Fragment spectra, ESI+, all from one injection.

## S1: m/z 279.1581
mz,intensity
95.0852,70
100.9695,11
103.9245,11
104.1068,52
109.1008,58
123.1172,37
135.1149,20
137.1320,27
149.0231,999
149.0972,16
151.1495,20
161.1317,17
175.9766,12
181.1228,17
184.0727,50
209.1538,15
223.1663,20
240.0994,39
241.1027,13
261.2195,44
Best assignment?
[M+H]+ of C16H22O4; a weak lead is Dibutyl phthalate, CCCCOC(=O)c1ccccc1C(=O)OCCCC or something close to it. Likely class: Benzene and substituted derivatives. Confidence 0.50. RT = 6.7 min.
Peak assignments: 95.0852 = C7H11+ | 109.1008 = C8H13+ | 149.0231 = C8H5O3+
Chance of each structure for C16H22O4 [M+H]+: Dibutyl phthalate, CCCCOC(=O)c1ccccc1C(=O)OCCCC 0.50 | Diisobutyl phthalate, CC(C)COC(=O)c1ccccc1C(=O)OCC(C)C 0.07 | MEHP, CCCCC(CC)COC(=O)c1ccccc1C(=O)O 0.05 | not listed 0.38

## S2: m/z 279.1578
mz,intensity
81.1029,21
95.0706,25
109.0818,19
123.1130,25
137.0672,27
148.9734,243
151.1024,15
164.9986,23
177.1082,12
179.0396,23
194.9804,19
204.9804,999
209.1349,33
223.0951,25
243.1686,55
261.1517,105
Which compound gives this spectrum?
Ion formula C16H23O4+; adduct and structure open. This scan alone may not settle the call. Some main peaks are unassigned, so the spectrum may be mixed. RT = 6.1 min

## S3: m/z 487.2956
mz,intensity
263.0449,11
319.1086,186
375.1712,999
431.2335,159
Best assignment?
[M+H]+ of C29H43O4P; best candidate, uncertain: CC(C)(C)c1cc2c(c(C(C)(C)C)c1)OP(=O)(O)Oc1c(cc(C(C)(C)C)cc1C(C)(C)C)C2. Confidence 0.54. RT = 5.6 min.
Peak assignments: 319.1086 = C17H20O4P+ | 375.1712 = C21H28O4P+ | 431.2335 = C25H36O4P+ (C4H8 lost)
Chance of each structure for C29H43O4P [M+H]+: CC(C)(C)c1cc2c(c(C(C)(C)C)c1)OP(=O)(O)Oc1c(cc(C(C)(C)C)cc1C(C)(C)C)C2 0.54 | CC(C)(C)c1ccc2c(C(C)(C)C)c1Cc1c(C(C)(C)C)ccc(c1C(C)(C)C)OP(=O)(O)O2 0.04 | COP1(=O)Oc2c(cc(C(C)(C)C)cc2C(C)(C)C)-c2cc(C(C)(C)C)cc(C(C)(C)C)c2O1 0.04 | CC(C)(C)c1cc2c(c(C(C)(C)C)c1)Cc1c(cc(C(C)(C)C)cc1C(C)(C)C)OP(=O)(O)O2 0.04 | not listed 0.34

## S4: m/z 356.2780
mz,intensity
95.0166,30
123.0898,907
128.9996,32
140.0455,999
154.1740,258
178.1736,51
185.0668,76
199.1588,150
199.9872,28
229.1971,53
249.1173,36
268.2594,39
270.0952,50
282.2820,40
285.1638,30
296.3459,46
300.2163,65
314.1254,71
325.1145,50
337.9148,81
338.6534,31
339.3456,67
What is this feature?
Best ion formula, uncertain: C20H38NO4+. This scan alone may not settle the call. RT = 5.8 min

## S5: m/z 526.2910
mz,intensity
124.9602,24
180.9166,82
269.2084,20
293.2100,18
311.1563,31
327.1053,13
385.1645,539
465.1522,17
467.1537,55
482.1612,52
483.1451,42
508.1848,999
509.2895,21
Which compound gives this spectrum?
Best ion formula, uncertain: C27H45NO7P+. This scan alone may not settle the call. RT = 6.6 min

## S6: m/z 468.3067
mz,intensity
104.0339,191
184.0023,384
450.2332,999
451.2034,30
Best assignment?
Ion formula C22H47NO7P+; adduct and structure open. This scan alone may not settle the call. Some main peaks are unassigned, so the spectrum may be mixed. RT = 6.3 min

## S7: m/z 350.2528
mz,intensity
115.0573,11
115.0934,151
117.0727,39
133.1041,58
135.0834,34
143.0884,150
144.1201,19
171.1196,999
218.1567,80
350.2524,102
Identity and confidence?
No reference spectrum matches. Tentative formulas, best first: C18H40NOS2+ (82% of fragment height). RT = 7.1 min

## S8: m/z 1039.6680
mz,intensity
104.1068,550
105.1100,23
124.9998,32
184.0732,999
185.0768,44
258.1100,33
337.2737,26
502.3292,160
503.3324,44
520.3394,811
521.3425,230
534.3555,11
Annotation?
Best ion formula, uncertain: C52H101N2O14P2+. Likely class: Glycerophospholipids. Confidence 0.84. RT = 6.8 min.
Peak assignments: 104.1068 = C5H14NO+ | 184.0732 = C5H15NO4P+

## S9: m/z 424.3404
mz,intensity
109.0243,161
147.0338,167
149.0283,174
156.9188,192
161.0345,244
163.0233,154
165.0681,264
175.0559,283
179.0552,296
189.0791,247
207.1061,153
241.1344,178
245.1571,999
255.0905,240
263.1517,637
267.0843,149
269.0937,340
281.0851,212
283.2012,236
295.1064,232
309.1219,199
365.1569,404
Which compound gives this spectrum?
Best ion formula, uncertain: C25H46NO4+. This scan alone may not settle the call. RT = 6.5 min

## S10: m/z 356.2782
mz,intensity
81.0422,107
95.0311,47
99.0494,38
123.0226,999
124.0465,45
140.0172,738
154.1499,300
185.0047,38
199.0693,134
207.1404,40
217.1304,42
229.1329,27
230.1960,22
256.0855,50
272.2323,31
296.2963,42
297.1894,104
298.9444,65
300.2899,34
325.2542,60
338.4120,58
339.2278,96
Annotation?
Best ion formula, uncertain: C20H38NO4+. This scan alone may not settle the call. RT = 5.3 min

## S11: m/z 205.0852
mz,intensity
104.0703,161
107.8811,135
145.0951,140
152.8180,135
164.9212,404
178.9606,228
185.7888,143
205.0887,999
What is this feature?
Best ion formula, uncertain: C12H13O3+. This scan alone may not settle the call. RT = 5.6 min

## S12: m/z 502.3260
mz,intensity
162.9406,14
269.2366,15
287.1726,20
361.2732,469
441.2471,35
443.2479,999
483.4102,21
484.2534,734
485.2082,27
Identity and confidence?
Best ion formula, uncertain: C26H49NO6P+. This scan alone may not settle the call. RT = 6.8 min

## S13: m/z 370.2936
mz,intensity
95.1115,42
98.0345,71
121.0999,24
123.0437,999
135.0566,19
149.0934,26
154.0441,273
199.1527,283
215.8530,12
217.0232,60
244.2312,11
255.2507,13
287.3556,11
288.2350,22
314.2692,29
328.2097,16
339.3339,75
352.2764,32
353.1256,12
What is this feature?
Best ion formula, uncertain: C21H40NO4+. Confidence 0.77. RT = 6.0 min.
Peak assignments: 123.0437 = C7H7O2+

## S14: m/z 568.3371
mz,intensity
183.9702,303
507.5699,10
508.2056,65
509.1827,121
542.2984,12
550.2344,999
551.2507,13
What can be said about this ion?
Ion formula C30H51NO7P+; adduct and structure open. This scan alone may not settle the call. Some main peaks are unassigned, so the spectrum may be mixed. RT = 6.6 min

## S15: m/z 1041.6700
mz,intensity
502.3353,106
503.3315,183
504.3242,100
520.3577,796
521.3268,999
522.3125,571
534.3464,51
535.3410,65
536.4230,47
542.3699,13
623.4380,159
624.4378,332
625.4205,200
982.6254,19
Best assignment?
Best ion formula, uncertain: C52H101N2O14P2+. What was isolated is the M+2 isotope of that ion. RT = 6.8 min

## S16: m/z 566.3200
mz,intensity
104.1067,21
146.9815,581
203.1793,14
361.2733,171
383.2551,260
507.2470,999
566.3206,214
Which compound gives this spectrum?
Probably LPC 20:4, C28H50NO7P, as [M+Na]+. Confidence 0.89. RT = 6.5 min.
Peak assignments: 146.9815 = C2H5NaO4P+ | 361.2733 = C23H37O3+ | 507.2470 = C25H41NaO7P+ (C3H9N lost) | 566.3206 = precursor

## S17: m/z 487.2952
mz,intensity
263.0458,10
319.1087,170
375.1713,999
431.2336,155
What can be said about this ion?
[M+H]+ of C29H43O4P; best candidate, uncertain: CC(C)(C)c1cc2c(c(C(C)(C)C)c1)OP(=O)(O)Oc1c(cc(C(C)(C)C)cc1C(C)(C)C)C2. Likely class: Organic phosphoric acids and derivatives. Confidence 0.53. RT = 5.3 min.
Peak assignments: 319.1087 = C17H20O4P+ | 375.1713 = C21H28O4P+ | 431.2336 = C25H36O4P+ (C4H8 lost)
Chance of each structure for C29H43O4P [M+H]+: CC(C)(C)c1cc2c(c(C(C)(C)C)c1)OP(=O)(O)Oc1c(cc(C(C)(C)C)cc1C(C)(C)C)C2 0.53 | CC(C)(C)c1ccc2c(C(C)(C)C)c1Cc1c(C(C)(C)C)ccc(c1C(C)(C)C)OP(=O)(O)O2 0.04 | COP1(=O)Oc2c(cc(C(C)(C)C)cc2C(C)(C)C)-c2cc(C(C)(C)C)cc(C(C)(C)C)c2O1 0.04 | CC(C)(C)c1cc2c(c(C(C)(C)C)c1)Cc1c(cc(C(C)(C)C)cc1C(C)(C)C)OP(=O)(O)O2 0.04 | not listed 0.35

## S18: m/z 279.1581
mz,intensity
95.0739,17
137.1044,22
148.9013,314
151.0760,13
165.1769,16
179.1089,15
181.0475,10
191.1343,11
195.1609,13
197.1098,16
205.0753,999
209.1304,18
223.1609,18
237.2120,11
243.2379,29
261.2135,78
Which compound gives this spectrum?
Ion formula C16H23O4+; adduct and structure open. This scan alone may not settle the call. Some main peaks are unassigned, so the spectrum may be mixed. RT = 5.7 min

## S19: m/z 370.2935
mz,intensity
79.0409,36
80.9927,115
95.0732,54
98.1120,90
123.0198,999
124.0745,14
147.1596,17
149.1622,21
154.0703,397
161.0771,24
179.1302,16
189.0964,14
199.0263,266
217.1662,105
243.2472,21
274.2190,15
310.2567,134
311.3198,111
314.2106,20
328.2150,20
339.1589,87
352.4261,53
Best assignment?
Best ion formula, uncertain: C21H40NO4+. Some main peaks are unassigned, so the spectrum may be mixed. RT = 6.9 min

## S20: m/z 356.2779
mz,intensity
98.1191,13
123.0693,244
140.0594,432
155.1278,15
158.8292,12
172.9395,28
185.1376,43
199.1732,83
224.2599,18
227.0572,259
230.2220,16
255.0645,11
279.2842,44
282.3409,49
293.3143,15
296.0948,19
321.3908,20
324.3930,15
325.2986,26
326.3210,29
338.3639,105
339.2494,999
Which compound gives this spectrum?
Best ion formula, uncertain: C20H38NO4+. This scan alone may not settle the call. RT = 6.3 min

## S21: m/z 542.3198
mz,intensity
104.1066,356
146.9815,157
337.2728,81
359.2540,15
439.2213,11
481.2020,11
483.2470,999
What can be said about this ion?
Ion C26H50NNaO7P+, likely [M+Na]+ of C26H50NO7P; structure open. Confidence 0.97. RT = 7.1 min.
Peak assignments: 104.1066 = C5H14NO+ | 146.9815 = C2H5NaO4P+ | 337.2728 = C21H37O3+ | 483.2470 = C23H41NaO7P+ (C3H9N lost)

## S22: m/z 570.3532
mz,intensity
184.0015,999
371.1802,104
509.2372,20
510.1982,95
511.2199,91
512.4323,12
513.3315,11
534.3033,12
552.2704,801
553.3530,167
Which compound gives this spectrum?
Ion formula C30H53NO7P+; adduct and structure open. Likely class: Glycerophospholipids. This scan alone may not settle the call. Confidence 0.90. RT = 7.1 min.
Peak assignments: 553.3530 = C30H52NO6P+•

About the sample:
Species: Homo sapiens
Mass spectrometer: LTQ Velos ETD
Study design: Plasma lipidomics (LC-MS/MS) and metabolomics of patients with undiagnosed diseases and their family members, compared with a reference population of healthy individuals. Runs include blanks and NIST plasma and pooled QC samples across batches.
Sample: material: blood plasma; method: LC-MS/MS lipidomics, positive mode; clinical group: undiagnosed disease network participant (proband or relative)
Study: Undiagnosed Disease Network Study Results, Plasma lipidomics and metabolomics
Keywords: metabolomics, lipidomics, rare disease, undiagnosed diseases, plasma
